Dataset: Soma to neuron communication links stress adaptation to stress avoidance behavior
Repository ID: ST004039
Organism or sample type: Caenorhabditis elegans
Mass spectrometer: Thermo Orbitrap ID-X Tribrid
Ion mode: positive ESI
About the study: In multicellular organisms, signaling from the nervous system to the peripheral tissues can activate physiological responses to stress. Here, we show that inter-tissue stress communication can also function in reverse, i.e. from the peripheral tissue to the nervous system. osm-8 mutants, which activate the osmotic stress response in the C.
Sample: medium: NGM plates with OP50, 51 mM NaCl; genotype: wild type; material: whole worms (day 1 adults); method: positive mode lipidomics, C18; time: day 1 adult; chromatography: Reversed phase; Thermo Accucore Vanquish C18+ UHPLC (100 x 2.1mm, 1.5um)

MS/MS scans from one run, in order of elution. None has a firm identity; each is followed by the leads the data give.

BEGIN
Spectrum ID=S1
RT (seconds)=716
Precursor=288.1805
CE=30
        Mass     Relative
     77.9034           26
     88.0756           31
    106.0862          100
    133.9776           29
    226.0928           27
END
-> Ion formula probably C14H26NO5+. Confidence 0.85. The spectrum may be mixed.
Peak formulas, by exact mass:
  106.0862 = C4H12NO2+ loss of C10H14O3
  88.0756 = C4H10NO+

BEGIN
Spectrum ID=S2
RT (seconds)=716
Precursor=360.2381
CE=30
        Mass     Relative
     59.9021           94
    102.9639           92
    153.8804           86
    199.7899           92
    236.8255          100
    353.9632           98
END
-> Ion formula probably C18H34NO6+. This ion alone may not settle the call. Some main peaks are unassigned, so the spectrum may be mixed. The spectrum may be mixed.

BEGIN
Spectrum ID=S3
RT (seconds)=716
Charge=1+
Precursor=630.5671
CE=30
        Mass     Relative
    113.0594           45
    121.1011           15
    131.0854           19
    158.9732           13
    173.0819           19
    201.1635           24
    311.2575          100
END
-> Likely formula C37H72O6 ([M+NH4]+, ion C37H76NO6+). This ion alone may not settle the call. Confidence 0.75. The spectrum may be mixed.
Peak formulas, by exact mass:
  311.2575 = C19H35O3+
  201.1635 = C15H21+
  131.0854 = C10H11+
  121.1011 = C9H13+
  113.0594 = C6H9O2+

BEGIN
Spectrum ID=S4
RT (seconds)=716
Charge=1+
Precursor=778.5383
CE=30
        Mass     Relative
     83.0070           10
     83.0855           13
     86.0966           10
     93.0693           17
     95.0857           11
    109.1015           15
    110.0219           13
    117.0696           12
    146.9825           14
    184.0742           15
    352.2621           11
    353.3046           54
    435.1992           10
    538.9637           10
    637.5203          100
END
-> Composition C44H77NO8P+; not identified further.

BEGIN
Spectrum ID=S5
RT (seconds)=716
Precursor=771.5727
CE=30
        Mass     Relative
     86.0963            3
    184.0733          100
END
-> Tentatively PE-NMe2(18:2(9Z,12Z)/18:1(9Z)), CCCCCC=CCC=CCCCCCCCC(=O)OCC(COP(=O)(O)OCCN(C)C)OC(=O)CCCCCCCC=CCCCCCCCC or a related isomer (C43H80NO8P, [M+H]+). What was isolated is the M+1 isotope of that ion. Confidence 0.52.

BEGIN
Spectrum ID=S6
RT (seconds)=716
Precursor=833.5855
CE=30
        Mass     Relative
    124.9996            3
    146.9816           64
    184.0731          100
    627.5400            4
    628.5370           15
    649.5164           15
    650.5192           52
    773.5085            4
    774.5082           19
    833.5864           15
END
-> Composition C46H84NNaO8P+; not identified further. What was isolated is the M+1 isotope of that ion. Confidence 0.95.

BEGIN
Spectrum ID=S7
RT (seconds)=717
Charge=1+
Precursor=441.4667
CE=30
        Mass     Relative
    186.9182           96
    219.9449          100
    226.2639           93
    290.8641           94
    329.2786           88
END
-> Ion formula probably C29H61O2+. This scan alone may not settle the call. Some main peaks are unassigned, so the spectrum may be mixed.

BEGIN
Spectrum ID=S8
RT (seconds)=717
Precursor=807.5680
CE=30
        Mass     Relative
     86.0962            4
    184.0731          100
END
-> Ion formula probably C44H82NNaO8P+. What was isolated is the M+1 isotope of that ion. Confidence 0.87.

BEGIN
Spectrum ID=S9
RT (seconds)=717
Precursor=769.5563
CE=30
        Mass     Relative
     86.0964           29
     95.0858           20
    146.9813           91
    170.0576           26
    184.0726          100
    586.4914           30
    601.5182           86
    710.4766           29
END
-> Ion formula probably C41H80NNaO8P+. Likely class: Glycerophospholipids. What was isolated is the M+1 isotope of that ion. Confidence 0.72.

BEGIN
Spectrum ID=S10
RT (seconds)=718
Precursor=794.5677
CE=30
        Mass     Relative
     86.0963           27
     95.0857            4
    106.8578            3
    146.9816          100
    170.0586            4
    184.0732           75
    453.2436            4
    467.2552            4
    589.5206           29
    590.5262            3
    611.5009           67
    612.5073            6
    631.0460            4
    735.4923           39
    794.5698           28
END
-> Ion formula probably C43H82NNaO8P+. Likely class: Glycerophospholipids. Confidence 0.67.
Peak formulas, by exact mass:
  794.5698 = C43H82NNaO8P+ (precursor)
  735.4923 = C40H73NaO8P+ loss of C3H9N
  589.5206 = C41H67NO+•
  146.9816 = C2H5NaO4P+
  86.0963 = C5H12N+

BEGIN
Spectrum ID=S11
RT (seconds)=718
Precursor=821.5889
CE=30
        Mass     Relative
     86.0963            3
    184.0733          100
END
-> Ion formula probably C47H83NO8P+.

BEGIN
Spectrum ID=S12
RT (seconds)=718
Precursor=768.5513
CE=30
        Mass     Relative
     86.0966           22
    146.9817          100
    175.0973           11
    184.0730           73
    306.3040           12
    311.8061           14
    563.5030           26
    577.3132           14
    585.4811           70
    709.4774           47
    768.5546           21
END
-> Likely formula C41H80NO8P ([M+Na]+, ion C41H80NNaO8P+). Confidence 0.72.
Peak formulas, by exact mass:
  768.5546 = C41H80NNaO8P+ (precursor)
  709.4774 = C38H71NaO8P+ loss of C3H9N
  563.5030 = C36H67O4+
  146.9817 = C2H5NaO4P+
  86.0966 = C5H12N+

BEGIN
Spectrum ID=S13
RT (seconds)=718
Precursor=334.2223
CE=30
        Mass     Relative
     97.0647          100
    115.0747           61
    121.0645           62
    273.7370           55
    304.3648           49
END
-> Ion formula probably C16H32NO6+. Confidence 0.64. The spectrum may be mixed.
Peak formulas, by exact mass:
  121.0645 = C8H9O+
  115.0747 = C6H11O2+
  97.0647 = C6H9O+

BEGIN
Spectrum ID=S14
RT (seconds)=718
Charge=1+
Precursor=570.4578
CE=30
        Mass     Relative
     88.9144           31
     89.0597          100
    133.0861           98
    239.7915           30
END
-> Likely formula C29H60O9 ([M+NH4]+, ion C29H64NO9+). Likely class: Organooxygen compounds. This scan alone may not settle the call. Confidence 0.86.
Peak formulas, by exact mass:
  133.0861 = C6H13O3+
  89.0597 = C4H9O2+
Structure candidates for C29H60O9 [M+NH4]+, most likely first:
  0.29 CCCCCCCCCCCCCOCCOCCOCCOCCOCCOCCOCCOCCO
  0.04 CC(C)CCCCCCCCCCOCCOCCOCCOCCOCCOCCOCCOCCO
  0.03 CCCCCCCCCCCCOCC(C)OCCOCCOCCOCCOCCOCCOCCO
  0.64 something else

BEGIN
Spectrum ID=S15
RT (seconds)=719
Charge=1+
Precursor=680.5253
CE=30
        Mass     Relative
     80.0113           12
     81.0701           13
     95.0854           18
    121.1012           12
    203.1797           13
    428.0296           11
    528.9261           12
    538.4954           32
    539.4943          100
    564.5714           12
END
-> Ion formula probably C43H70NO5+. This scan alone may not settle the call.

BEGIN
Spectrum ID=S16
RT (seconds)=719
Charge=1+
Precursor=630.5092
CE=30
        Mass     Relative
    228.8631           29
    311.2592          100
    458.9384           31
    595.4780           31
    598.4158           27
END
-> Ion formula probably C39H68NO5+.

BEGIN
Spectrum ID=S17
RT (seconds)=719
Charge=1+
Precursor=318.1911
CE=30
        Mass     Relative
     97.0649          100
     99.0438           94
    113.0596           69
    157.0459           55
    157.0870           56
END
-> Composition C15H28NO6+; not identified further. This scan alone may not settle the call. Confidence 0.92.
Peak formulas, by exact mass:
  113.0596 = C6H9O2+
  99.0438 = C5H7O2+
  97.0649 = C6H9O+

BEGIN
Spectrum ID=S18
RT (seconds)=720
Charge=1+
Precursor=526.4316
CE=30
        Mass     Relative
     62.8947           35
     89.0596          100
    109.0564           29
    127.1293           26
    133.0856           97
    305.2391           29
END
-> Ion formula probably C27H60NO8+. Confidence 0.53.

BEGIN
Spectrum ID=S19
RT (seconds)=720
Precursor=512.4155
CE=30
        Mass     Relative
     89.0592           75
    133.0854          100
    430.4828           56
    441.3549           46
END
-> Likely formula C26H54O8 ([M+NH4]+, ion C26H58NO8+). Confidence 0.72.
Peak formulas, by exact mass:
  133.0854 = C6H13O3+
  89.0592 = C4H9O2+
Structure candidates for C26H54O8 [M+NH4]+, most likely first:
  0.29 Dodecylheptaglycol, CCCCCCCCCCCCOCCOCCOCCOCCOCCOCCOCCO
  0.10 CCCCCCOCCOCCOCCOCCOCCOCCOCCOCCCCCC
  0.08 CCCCCCCOCCOCCOCCOCCOCCOCCOCCOCCCCC
  0.53 something else
